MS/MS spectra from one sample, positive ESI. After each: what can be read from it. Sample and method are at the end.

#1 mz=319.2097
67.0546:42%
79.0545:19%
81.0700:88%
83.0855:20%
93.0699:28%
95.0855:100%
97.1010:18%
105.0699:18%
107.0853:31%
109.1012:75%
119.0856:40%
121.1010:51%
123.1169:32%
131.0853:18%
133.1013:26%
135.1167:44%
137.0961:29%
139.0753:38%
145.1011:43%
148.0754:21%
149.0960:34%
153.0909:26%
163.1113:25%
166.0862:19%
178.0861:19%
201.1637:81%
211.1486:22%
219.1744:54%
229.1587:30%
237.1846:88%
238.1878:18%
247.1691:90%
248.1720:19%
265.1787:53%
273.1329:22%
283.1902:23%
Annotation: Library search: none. No formula scored well. Precursor loses 2 H2O to 283.1902, 3 H2O to 265.1787. Low-mass fragments fit 145.1011 C11H13+, 135.1167 C10H15+, 121.1010 C9H13+, 119.0856 C9H11+, 109.1012 C8H13+, 95.0855 C7H11+, 81.0700 C6H9+, 67.0546 C5H7+. Observed at 3.2 min.

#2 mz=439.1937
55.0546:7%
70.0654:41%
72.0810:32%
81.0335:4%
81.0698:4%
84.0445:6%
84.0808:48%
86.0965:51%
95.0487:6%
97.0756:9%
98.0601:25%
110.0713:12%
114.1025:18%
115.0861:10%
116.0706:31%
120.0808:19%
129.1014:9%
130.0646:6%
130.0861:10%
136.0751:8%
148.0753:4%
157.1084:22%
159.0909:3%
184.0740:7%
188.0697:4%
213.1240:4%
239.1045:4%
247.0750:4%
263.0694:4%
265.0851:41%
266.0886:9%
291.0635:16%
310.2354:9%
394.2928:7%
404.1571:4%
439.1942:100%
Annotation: Tentatively NC(CO)C(=O)NC(Cc1ccccc1)C(=O)NC(Cc1c[nH]c2ccccc12)C(=O)O or a related isomer (C23H26N4O5, [M+H]+). This scan alone may not settle the call. Observed at 2.7 min.
Ranked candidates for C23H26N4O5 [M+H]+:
  0.51 NC(CO)C(=O)NC(Cc1ccccc1)C(=O)NC(Cc1c[nH]c2ccccc12)C(=O)O
  0.49 something else

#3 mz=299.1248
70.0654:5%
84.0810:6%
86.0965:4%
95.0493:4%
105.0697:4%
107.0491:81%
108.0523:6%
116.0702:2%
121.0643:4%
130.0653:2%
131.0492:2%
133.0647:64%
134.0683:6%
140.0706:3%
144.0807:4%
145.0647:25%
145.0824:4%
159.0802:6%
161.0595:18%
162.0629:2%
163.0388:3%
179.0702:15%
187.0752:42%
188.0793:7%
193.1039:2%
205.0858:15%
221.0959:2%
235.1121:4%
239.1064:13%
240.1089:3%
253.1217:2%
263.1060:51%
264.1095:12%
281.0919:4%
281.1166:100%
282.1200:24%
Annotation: Main product ions: 281.1166 C18H17O3+, 263.1060 C18H15O2+, 133.0647 C9H9O+, 107.0491 C7H7O+. [M+H]+ of C18H18O4, probably Enterolactone, O=C1OCC(Cc2cccc(O)c2)C1Cc1cccc(O)c1. Observed at 2.7 min.
Ranked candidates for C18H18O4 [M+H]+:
  0.86 Enterolactone, O=C1OCC(Cc2cccc(O)c2)C1Cc1cccc(O)c1
  0.14 something else

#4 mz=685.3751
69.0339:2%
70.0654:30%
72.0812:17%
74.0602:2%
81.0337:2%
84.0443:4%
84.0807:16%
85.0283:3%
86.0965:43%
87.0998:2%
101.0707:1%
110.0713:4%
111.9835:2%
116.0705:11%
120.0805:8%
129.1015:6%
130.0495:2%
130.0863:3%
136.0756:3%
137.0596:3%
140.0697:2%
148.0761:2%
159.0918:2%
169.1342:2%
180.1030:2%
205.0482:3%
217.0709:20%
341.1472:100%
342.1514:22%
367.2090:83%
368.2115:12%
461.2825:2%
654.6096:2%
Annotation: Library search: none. No formula scored well. Low-mass fragments fit 120.0805 C8H10N+, 116.0705 C5H10NO2+, 86.0965 C5H12N+, 84.0807 C5H10N+, 72.0812 C4H10N+, 70.0654 C4H8N+. Observed at 3.0 min.

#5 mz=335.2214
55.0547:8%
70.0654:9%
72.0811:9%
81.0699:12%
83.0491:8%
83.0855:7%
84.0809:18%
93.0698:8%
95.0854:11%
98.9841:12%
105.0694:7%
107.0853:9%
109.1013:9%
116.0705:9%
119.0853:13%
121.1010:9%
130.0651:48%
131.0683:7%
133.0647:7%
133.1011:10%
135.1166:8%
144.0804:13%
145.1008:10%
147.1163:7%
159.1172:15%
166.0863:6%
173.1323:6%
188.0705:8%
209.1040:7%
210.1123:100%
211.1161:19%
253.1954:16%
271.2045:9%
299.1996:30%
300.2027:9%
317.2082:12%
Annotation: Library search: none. No formula scored well. Precursor loses 2 H2O to 299.1996. Low-mass fragments fit 159.1172 C12H15+, 145.1008 C11H13+, 144.0804 C10H10N+, 130.0651 C9H8N+, 119.0853 C9H11+, 95.0854 C7H11+, 84.0809 C5H10N+, 81.0699 C6H9+. Observed at 2.9 min.

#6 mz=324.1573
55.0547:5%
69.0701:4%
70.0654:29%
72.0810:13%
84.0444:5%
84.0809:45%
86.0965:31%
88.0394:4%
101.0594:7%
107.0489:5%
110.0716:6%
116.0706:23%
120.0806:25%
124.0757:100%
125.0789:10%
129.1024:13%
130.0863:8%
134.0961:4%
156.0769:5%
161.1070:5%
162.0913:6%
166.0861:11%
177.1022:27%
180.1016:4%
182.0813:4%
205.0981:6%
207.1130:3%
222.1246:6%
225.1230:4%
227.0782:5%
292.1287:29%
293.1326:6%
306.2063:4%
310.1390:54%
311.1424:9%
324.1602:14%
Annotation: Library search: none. No formula scored well. Low-mass fragments fit 129.1024 C6H13N2O+, 120.0806 C8H10N+, 116.0706 C5H10NO2+, 86.0965 C5H12N+, 84.0809 C5H10N+, 84.0444 C4H6NO+, 72.0810 C4H10N+, 70.0654 C4H8N+. Observed at 2.1 min.

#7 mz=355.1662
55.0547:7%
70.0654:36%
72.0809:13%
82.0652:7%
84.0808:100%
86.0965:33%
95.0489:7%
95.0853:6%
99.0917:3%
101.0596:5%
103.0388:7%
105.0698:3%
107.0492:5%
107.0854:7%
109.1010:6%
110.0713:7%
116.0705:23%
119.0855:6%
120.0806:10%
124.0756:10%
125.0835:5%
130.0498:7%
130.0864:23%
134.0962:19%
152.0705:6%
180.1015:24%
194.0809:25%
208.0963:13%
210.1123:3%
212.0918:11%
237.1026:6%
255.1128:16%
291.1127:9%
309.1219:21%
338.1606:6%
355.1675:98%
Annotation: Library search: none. Ranked ion formulas (unconfirmed): C20H23N2O4+ (score 0.15, explains 97%). Low-mass fragments fit 134.0962 C9H12N+, 120.0806 C8H10N+, 116.0705 C5H10NO2+, 86.0965 C5H12N+, 84.0808 C5H10N+, 82.0652 C5H8N+, 72.0809 C4H10N+, 70.0654 C4H8N+. Observed at 2.5 min.

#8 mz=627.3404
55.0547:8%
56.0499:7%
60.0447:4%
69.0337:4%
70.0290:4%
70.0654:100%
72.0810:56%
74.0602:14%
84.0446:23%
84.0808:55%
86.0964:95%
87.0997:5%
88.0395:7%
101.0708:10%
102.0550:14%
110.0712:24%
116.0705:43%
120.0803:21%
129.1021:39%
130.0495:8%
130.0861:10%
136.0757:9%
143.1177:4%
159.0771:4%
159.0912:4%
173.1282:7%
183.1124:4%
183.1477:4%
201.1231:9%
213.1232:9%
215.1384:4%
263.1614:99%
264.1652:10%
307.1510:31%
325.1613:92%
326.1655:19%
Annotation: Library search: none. No formula scored well. Low-mass fragments fit 120.0803 C8H10N+, 116.0705 C5H10NO2+, 86.0964 C5H12N+, 84.0808 C5H10N+, 84.0446 C4H6NO+, 74.0602 C3H8NO+, 72.0810 C4H10N+, 70.0654 C4H8N+. Observed at 2.5 min.

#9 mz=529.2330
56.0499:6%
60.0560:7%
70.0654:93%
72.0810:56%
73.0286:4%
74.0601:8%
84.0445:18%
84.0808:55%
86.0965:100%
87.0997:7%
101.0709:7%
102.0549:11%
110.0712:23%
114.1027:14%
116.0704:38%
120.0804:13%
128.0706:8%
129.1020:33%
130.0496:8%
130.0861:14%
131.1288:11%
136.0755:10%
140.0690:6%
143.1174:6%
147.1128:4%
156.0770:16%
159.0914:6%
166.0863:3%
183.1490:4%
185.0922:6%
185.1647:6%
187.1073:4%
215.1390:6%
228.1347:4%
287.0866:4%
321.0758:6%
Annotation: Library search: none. No formula scored well. Low-mass fragments fit 120.0804 C8H10N+, 116.0704 C5H10NO2+, 102.0549 C4H8NO2+, 86.0965 C5H12N+, 84.0808 C5H10N+, 84.0445 C4H6NO+, 72.0810 C4H10N+, 70.0654 C4H8N+. Observed at 2.3 min.

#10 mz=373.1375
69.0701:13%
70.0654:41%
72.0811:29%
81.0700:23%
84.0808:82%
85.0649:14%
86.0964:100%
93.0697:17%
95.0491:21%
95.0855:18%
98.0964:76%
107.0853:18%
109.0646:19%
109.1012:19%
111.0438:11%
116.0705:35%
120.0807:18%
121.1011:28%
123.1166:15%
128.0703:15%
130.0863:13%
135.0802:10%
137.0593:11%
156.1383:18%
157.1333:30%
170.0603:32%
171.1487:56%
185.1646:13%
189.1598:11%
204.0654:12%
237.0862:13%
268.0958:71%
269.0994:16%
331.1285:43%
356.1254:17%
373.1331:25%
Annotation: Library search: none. Ranked ion formulas (unconfirmed): C19H21N2O6+ (score 0.30, explains 100%). Precursor loses C2H2O to 331.1285. Low-mass fragments fit 121.1011 C9H13+, 116.0705 C5H10NO2+, 98.0964 C6H12N+, 86.0964 C5H12N+, 84.0808 C5H10N+, 81.0700 C6H9+, 72.0811 C4H10N+, 70.0654 C4H8N+. Observed at 2.8 min.

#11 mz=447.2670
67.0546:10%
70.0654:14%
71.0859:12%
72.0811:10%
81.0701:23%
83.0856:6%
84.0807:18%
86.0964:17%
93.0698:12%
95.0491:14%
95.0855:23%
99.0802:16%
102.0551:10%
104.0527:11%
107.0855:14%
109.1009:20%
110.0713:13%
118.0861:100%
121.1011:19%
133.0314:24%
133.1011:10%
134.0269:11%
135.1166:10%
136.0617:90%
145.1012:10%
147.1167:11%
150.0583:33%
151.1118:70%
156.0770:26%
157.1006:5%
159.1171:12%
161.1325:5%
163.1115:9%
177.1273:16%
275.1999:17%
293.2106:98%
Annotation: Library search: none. No formula scored well. Low-mass fragments fit 121.1011 C9H13+, 118.0861 C5H12NO2+, 109.1009 C8H13+, 95.0855 C7H11+, 86.0964 C5H12N+, 84.0807 C5H10N+, 81.0701 C6H9+, 70.0654 C4H8N+. Observed at 3.4 min.

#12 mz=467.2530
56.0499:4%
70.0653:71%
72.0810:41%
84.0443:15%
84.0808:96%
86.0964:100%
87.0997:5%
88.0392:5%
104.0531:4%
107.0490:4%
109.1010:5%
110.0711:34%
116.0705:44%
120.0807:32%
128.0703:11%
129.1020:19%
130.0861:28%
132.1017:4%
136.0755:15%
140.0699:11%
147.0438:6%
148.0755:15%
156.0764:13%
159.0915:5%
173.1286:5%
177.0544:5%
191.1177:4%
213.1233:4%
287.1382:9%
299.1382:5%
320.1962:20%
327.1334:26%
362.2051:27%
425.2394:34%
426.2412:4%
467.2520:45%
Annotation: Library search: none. No formula scored well. Low-mass fragments fit 156.0764 C6H10N3O2+, 120.0807 C8H10N+, 116.0705 C5H10NO2+, 86.0964 C5H12N+, 84.0808 C5H10N+, 84.0443 C4H6NO+, 72.0810 C4H10N+, 70.0653 C4H8N+. Observed at 2.5 min.

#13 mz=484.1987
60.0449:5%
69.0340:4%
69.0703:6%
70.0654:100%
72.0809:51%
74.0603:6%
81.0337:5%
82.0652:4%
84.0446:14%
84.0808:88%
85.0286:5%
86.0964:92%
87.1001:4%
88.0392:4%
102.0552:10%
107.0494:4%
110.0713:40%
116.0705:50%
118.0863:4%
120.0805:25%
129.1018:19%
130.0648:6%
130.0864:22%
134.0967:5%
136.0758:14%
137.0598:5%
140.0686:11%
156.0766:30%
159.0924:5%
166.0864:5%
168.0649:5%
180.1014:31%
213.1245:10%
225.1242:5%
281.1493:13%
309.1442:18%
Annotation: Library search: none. No formula scored well. Low-mass fragments fit 136.0758 C8H10NO+, 120.0805 C8H10N+, 116.0705 C5H10NO2+, 86.0964 C5H12N+, 84.0808 C5H10N+, 84.0446 C4H6NO+, 72.0809 C4H10N+, 70.0654 C4H8N+. Observed at 2.6 min.

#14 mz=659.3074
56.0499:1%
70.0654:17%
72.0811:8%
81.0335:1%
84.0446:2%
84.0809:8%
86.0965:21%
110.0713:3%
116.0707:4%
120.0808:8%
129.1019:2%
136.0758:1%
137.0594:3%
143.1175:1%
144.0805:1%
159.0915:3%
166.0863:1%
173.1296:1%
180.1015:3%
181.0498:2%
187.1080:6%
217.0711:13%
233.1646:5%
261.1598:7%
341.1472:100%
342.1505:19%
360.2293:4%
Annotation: Ion C34H44N4NaO8+, likely [2M+Na]+ of C17H22N2O4; structure open. This ion alone may not settle the call. Observed at 3.0 min.

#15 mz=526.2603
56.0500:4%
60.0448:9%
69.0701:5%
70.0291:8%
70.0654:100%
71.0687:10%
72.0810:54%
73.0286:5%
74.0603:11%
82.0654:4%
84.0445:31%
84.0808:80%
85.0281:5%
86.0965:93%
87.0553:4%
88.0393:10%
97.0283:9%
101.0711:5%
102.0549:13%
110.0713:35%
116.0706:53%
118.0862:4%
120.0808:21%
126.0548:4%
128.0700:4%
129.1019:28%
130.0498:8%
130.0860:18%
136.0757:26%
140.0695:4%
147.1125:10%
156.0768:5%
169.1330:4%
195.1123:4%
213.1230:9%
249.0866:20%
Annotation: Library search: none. No formula scored well. Low-mass fragments fit 120.0808 C8H10N+, 116.0706 C5H10NO2+, 102.0549 C4H8NO2+, 86.0965 C5H12N+, 84.0808 C5H10N+, 84.0445 C4H6NO+, 72.0810 C4H10N+, 70.0654 C4H8N+. Observed at 2.1 min.

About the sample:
Organism: Mus musculus
Instrument: Q Exactive
Preparation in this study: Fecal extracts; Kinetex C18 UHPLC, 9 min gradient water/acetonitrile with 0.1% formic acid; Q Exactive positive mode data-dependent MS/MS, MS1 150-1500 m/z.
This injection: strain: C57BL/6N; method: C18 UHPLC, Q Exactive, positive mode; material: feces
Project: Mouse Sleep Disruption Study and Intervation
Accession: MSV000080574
